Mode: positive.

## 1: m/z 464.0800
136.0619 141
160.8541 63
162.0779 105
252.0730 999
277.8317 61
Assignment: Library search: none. No formula scored well. By mass alone: 162.0779 C7H8N5+, 136.0619 C5H6N5+. Retention 0.4 min.

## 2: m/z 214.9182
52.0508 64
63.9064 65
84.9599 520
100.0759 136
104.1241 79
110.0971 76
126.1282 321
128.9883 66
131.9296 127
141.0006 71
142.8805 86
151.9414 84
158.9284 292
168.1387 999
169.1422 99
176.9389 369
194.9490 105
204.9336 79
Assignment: Reads as inorganic or metal-containing ion. A better scan would help confirm this. Estimated probability 0.78. Retention 3.8 min.

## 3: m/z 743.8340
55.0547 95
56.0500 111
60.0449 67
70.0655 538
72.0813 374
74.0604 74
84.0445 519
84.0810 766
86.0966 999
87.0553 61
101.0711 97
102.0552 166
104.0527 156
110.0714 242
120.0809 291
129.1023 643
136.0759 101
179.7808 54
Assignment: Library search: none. No formula scored well. By mass alone: 129.1023 C6H13N2O+, 120.0809 C8H10N+, 110.0714 C5H8N3+, 86.0966 C5H12N+, 84.0810 C5H10N+, 84.0445 C4H6NO+, 72.0813 C4H10N+, 70.0655 C4H8N+. Retention 4.5 min.

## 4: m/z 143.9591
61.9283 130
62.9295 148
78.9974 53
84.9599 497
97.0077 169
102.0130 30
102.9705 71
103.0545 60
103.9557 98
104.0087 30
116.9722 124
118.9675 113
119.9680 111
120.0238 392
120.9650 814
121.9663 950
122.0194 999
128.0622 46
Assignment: Reads as inorganic or metal-containing ion. Estimated probability 0.80. Retention 4.9 min.

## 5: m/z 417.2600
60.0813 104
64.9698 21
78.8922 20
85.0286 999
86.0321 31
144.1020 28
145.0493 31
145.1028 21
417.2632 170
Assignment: Likely formula C23H38O5 ([M+Na]+, ion C23H38NaO5+). Estimated probability 0.81. Retention 5.9 min.
Structure candidates for C23H38O5 [M+Na]+, most likely first: Gemeprost, CCCCC(C)(C)C(O)C=CC1C(O)CC(=O)C1CCCCC=CC(=O)OC, p=24% | other, p=76%

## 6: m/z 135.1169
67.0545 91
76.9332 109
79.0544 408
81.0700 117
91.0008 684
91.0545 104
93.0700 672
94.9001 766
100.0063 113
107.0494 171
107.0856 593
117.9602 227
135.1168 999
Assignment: Composition C10H15+; not identified further. Retention 7.5 min.

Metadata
Source: Mus musculus
Mass spectrometer: Q Exactive
Run details: method: C18 reverse phase, positive ESI, Q Exactive; extract: methanol-water (1:1); material: uterus; sex: female
Project: ABX 3D Mouse Plates 17-21
